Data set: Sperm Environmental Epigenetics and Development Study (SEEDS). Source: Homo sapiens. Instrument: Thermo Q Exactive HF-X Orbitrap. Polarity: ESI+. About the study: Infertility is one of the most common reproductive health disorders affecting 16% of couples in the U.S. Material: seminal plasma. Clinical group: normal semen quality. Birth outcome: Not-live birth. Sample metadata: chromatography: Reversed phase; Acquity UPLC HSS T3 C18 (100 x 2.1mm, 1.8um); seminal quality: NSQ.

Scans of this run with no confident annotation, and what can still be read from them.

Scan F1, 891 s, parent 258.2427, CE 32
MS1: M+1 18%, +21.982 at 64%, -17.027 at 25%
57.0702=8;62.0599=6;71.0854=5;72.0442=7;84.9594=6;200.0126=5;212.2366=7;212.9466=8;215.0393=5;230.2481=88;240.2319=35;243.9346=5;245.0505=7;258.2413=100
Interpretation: Precursor loses H2O to 240.2319, CO to 230.2481. Tentative formulas, best first: C15H32NO2+, score 0.95. If right, neutral C15H31NO2, [M+H]+. If C15H32NO2+: assigned ions: 240.2319 C15H30NO+, 230.2481 C14H32NO+, 212.2366 C14H30N+, 72.0442 C3H6NO+, 71.0854 C5H11+, 62.0599 C2H8NO+, 57.0702 C4H9+. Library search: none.

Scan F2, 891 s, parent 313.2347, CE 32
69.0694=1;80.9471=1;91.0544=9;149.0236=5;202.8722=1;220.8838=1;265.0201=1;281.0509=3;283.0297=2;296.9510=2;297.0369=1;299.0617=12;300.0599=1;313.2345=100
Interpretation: By mass alone: 91.0544 C7H7+, 69.0694 C5H9+. No confident formula. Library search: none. The spectrum may be mixed.

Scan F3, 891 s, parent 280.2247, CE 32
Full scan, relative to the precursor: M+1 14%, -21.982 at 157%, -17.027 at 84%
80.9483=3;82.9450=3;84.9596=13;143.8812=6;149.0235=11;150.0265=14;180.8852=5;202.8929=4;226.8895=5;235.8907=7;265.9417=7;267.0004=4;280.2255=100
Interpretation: The ion is C15H31NNaO2+. Another ion of the same compound would help confirm this.

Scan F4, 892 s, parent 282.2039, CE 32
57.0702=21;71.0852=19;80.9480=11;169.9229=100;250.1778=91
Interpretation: Precursor loses CH4O to 250.1778. By mass alone: 71.0852 C5H11+, 57.0702 C4H9+. No confident formula. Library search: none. The spectrum may be mixed.

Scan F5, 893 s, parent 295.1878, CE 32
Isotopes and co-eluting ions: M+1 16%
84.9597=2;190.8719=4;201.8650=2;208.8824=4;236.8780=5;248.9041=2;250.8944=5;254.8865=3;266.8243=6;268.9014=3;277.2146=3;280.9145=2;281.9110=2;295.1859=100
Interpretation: Likely inorganic or metal-containing ion. Confidence 0.80.

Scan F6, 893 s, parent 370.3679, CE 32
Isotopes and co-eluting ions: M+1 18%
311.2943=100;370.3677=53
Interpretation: [M]+ of C23H48NO2; probably Choline stearate, CCCCCCCCCCCCCCCCCC(=O)OCC[N+](C)(C)C or a near isomer. Class: Organonitrogen compounds. Confidence 0.79.
Peaks: 311.2943: C20H39O2+ (loss of C3H9N); 370.3677: C23H48NO2+ precursor
Structure candidates for C23H48NO2 [M]+, most likely first: Choline stearate, CCCCCCCCCCCCCCCCCC(=O)OCC[N+](C)(C)C: 0.79; none of these: 0.21

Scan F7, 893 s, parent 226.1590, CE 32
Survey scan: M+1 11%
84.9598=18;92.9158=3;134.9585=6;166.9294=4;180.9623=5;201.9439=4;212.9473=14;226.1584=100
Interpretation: The ion is C16H20N+. This scan alone may not settle the call.

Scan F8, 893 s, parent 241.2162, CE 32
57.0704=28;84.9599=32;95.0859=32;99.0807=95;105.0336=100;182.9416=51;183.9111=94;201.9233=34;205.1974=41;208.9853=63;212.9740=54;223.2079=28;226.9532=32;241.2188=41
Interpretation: Likely formula C15H28O2 ([M+H]+, ion C15H29O2+). The spectrum may be mixed.

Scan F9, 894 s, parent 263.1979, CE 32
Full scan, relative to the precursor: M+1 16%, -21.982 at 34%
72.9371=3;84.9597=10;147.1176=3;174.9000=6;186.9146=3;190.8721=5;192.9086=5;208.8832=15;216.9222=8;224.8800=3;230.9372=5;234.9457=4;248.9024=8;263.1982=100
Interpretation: The ion is C15H28NaO2+. Another ion of the same compound would help confirm this.

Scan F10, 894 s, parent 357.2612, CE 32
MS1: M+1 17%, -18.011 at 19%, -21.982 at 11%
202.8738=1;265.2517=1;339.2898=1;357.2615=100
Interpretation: The ion is C18H38NaO5+. Another ion of the same compound would help confirm this.

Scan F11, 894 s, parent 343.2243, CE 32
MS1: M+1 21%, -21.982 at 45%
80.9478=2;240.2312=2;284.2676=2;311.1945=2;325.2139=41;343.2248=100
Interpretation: Ion formula probably C20H32NaO3+. This scan alone may not settle the call. Confidence 0.84.
Peaks: 325.2139: C20H30NaO2+ (loss of H2O); 343.2248: C20H32NaO3+ precursor

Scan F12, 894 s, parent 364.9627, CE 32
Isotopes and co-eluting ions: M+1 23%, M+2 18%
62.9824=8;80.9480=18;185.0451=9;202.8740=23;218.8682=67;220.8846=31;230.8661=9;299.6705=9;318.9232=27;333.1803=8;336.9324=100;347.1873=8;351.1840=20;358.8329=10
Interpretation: Likely inorganic or metal-containing ion. Confidence 0.80.

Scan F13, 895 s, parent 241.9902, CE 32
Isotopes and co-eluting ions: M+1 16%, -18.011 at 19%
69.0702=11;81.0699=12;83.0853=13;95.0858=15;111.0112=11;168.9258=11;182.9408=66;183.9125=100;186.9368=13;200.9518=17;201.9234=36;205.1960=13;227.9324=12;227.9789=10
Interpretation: Likely inorganic or metal-containing ion. Confidence 0.80.

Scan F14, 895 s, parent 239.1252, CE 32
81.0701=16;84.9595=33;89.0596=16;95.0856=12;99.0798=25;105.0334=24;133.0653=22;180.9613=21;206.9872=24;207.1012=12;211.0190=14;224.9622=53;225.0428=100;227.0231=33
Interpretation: Likely metal adduct ion. Confidence 0.93. The spectrum may be mixed.

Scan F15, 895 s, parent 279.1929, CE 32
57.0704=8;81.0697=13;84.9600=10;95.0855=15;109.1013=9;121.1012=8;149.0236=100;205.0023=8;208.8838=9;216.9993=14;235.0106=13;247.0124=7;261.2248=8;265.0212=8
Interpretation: By mass alone: 109.1013 C8H13+, 95.0855 C7H11+, 81.0697 C6H9+, 57.0704 C4H9+. No confident formula. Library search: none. The spectrum may be mixed.

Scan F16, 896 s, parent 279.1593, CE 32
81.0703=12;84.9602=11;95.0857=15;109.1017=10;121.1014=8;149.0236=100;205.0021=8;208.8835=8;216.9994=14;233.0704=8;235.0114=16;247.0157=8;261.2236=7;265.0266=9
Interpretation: Likely formula C16H22O4 ([M+H]+, ion C16H23O4+). Class: Benzene and substituted derivatives. Confidence 0.72. The spectrum may be mixed.
Peaks: 81.0703: C6H9+; 95.0857: C7H11+; 109.1017: C8H13+; 121.1014: C9H13+; 149.0236: C8H5O3+
Structure candidates for C16H22O4 [M+H]+, most likely first: Dibutyl phthalate, CCCCOC(=O)c1ccccc1C(=O)OCCCC: 0.10; Diisobutyl phthalate, CC(C)COC(=O)c1ccccc1C(=O)OCC(C)C: 0.06; Octyl hydrogen phthalate, CCCCCCCCOC(=O)c1ccccc1C(=O)O: 0.03; none of these: 0.81

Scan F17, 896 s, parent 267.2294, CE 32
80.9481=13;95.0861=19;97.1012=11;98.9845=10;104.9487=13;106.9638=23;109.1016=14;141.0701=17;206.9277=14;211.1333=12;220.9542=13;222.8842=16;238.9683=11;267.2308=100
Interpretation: No confident formula. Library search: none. The spectrum may be mixed.

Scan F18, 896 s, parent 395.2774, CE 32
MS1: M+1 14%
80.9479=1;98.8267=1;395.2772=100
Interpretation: Ion formula probably C21H40NaO5+. Another ion of the same compound would help confirm this.

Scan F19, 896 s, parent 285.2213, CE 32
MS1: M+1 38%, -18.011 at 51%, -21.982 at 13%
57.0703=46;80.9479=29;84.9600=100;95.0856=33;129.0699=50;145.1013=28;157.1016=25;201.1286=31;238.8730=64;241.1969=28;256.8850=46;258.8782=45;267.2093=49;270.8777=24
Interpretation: By mass alone: 157.1016 C12H13+, 145.1013 C11H13+, 129.0699 C10H9+, 95.0856 C7H11+, 57.0703 C4H9+. No confident formula. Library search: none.

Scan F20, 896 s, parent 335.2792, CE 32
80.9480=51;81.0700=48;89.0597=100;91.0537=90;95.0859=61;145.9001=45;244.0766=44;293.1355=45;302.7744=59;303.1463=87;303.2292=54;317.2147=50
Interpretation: The ion is C18H39O5+. This scan alone may not settle the call. The spectrum may be mixed.

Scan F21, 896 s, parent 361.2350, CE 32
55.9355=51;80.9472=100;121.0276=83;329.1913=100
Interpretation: The ion is C20H34NaO4+. Another ion of the same compound would help confirm this. The spectrum may be mixed.

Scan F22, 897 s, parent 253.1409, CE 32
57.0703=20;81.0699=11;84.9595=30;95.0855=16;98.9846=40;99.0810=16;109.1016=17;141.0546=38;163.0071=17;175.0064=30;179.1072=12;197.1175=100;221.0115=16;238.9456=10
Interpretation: By mass alone: 109.1016 C8H13+, 99.0810 C6H11O+, 95.0855 C7H11+, 81.0699 C6H9+, 57.0703 C4H9+. Tentative formulas, best first: C12H22NaO4+, score 0.16. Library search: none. The spectrum may be mixed.

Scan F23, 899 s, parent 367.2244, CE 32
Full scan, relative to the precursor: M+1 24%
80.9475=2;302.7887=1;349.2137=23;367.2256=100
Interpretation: Ion formula probably C22H32NaO3+. Confidence 0.53.
Peaks: 349.2137: C22H30NaO2+ (loss of H2O); 367.2256: C22H32NaO3+ precursor

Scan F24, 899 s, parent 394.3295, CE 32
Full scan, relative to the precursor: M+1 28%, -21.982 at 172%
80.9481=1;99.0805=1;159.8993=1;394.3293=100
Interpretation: The ion is C22H45NNaO3+. Another ion of the same compound would help confirm this.

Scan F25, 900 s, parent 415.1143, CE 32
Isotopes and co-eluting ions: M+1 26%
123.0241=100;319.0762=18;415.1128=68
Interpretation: Likely formula C26H16F2O3 ([M+H]+, ion C26H17F2O3+). Class: Benzene and substituted derivatives. Confidence 0.95.
Peaks: 123.0241: C7H4FO+; 415.1128: C26H17F2O3+ precursor
Structure candidates for C26H16F2O3 [M+H]+, most likely first: O=C(c1ccc(F)cc1)c1ccc(Oc2ccc(C(=O)c3ccc(F)cc3)cc2)cc1: 0.30; O=C(c1ccc(Oc2ccc(C(=O)c3ccccc3F)cc2)cc1)c1ccccc1F: 0.05; O=C(c1ccc(Oc2ccc(C(=O)c3cccc(F)c3)cc2)cc1)c1cccc(F)c1: 0.05; O=C(c1ccc(F)cc1)c1ccccc1Oc1ccccc1C(=O)c1ccc(F)cc1: 0.05; O=C(c1ccccc1F)c1ccccc1Oc1ccccc1C(=O)c1ccccc1F: 0.05; none of these: 0.50

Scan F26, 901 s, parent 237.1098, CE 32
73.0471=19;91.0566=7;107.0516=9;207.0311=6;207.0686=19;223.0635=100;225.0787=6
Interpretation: Likely siloxane background ion. Confidence 0.95. The spectrum may be mixed.

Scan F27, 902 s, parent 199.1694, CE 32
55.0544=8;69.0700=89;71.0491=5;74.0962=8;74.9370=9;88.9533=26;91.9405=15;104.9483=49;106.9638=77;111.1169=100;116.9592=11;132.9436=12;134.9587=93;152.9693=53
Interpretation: The ion is C12H23O2+. Some main peaks are unassigned, so the spectrum may be mixed. The spectrum may be mixed.

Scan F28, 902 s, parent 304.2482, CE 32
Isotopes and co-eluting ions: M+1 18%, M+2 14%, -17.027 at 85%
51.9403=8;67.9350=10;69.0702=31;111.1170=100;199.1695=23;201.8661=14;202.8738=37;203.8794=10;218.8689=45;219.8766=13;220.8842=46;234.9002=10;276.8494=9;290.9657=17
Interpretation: Likely 2,2,4-Trimethyl-1,3-pentadienol diisobutyrate, CC(C)C(=O)OCC(C)(C)C(OC(=O)C(C)C)C(C)C (C16H30O4, [M+NH4]+).

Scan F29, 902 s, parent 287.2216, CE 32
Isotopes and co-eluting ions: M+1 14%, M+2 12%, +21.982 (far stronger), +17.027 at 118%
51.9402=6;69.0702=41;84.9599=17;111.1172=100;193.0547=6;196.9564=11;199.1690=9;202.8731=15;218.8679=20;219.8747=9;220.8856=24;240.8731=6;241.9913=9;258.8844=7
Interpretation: Likely 2,2,4-Trimethyl-1,3-pentadienol diisobutyrate, CC(C)C(=O)OCC(C)(C)C(OC(=O)C(C)C)C(C)C (C16H30O4, [M+H]+). Class: Carboxylic acids and derivatives. Confidence 0.80.
Peaks: 69.0702: C5H9+; 111.1172: C8H15+; 199.1690: C12H23O2+ (loss of C4H8O2)
Structure candidates for C16H30O4 [M+H]+, most likely first: 2,2,4-Trimethyl-1,3-pentadienol diisobutyrate, CC(C)C(=O)OCC(C)(C)C(OC(=O)C(C)C)C(C)C: 0.80; 2,4,4-trimethylpentane-1,3-diyl bis(2-methylpropanoate), CC(C)C(=O)OCC(C)C(OC(=O)C(C)C)C(C)(C)C: 0.04; none of these: 0.16
